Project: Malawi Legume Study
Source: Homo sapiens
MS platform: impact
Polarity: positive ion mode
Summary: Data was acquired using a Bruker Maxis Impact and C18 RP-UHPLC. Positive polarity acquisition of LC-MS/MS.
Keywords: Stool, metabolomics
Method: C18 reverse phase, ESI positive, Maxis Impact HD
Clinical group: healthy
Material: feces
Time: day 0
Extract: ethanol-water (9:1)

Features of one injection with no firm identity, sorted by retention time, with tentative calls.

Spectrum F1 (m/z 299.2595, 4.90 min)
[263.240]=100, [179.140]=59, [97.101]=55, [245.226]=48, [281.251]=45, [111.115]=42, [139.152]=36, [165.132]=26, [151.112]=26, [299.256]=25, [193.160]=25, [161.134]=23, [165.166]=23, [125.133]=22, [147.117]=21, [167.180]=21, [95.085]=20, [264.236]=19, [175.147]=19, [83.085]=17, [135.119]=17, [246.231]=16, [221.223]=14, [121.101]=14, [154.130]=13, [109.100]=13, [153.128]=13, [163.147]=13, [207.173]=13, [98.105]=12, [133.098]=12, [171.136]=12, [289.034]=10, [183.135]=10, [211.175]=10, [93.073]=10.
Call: Mass differences fit 2 H2O to 263.240, 3 H2O to 245.226. The ion is C18H35O3+. A better scan would help confirm this.

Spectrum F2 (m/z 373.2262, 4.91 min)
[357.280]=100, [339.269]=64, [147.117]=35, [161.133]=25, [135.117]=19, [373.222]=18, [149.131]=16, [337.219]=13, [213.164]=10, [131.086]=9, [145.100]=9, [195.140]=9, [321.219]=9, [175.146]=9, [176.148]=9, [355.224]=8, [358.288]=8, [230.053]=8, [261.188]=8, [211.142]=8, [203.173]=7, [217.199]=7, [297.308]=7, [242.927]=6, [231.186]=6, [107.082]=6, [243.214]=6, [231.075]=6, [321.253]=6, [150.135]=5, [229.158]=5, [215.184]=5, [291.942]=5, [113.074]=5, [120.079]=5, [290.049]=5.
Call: Fragments with one fitting formula: 161.133 C12H17+, 147.117 C11H15+, 135.117 C10H15+, 131.086 C10H11+.

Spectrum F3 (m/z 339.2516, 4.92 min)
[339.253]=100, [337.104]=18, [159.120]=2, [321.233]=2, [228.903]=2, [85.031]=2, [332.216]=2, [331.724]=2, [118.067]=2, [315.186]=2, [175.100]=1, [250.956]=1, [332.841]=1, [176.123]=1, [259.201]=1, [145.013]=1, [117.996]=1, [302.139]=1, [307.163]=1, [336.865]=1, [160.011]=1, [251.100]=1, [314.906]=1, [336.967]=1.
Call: Tentative composition C18H36NaO4+. A better scan would help confirm this.

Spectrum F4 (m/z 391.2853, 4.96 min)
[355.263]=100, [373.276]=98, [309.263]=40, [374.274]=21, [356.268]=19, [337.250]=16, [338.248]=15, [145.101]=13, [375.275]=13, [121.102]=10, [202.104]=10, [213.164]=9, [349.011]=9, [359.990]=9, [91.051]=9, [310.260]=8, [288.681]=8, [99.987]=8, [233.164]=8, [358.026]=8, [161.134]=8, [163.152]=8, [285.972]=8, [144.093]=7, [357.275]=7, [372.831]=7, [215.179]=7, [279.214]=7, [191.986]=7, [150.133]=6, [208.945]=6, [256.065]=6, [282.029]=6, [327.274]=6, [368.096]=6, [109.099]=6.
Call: Mass differences fit H2O to 373.276, 2 H2O to 355.263. The ion is C24H39O4+. A better scan would help confirm this. (p = 0.93)

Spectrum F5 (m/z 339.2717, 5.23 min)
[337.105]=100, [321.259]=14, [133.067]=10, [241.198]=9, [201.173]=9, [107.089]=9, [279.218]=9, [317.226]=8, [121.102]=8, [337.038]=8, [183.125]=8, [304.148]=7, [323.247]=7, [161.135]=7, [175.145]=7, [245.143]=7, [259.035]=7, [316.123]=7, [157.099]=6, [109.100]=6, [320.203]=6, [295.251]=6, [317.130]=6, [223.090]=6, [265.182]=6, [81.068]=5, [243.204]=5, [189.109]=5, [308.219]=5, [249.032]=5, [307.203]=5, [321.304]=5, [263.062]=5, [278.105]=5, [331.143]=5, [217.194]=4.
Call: Mass differences fit H2O to 321.259. Fragments with one fitting formula: 121.102 C9H13+.

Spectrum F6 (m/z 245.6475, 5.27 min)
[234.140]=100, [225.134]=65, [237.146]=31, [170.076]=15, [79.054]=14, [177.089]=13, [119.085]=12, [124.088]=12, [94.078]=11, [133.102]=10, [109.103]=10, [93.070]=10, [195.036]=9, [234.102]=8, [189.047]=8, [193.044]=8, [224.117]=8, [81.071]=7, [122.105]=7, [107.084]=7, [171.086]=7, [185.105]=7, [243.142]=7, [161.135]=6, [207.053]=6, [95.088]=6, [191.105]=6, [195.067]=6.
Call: Unassigned.

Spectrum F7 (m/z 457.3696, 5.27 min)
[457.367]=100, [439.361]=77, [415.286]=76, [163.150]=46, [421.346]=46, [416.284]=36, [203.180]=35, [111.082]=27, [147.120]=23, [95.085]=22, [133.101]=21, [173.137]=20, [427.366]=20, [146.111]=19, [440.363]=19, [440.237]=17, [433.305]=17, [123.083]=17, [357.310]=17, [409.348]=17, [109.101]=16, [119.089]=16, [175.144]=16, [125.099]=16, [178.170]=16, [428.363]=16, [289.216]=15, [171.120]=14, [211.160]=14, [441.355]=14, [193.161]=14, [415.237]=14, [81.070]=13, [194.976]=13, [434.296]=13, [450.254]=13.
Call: Mass differences fit H2O to 439.361, 2 H2O to 421.346. The ion is C30H49O3+.

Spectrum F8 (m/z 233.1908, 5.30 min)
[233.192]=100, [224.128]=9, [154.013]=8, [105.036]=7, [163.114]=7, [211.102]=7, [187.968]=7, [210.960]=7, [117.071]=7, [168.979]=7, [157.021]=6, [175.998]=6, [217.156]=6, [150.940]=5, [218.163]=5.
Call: Tentative composition C16H25O+. A better scan would help confirm this.
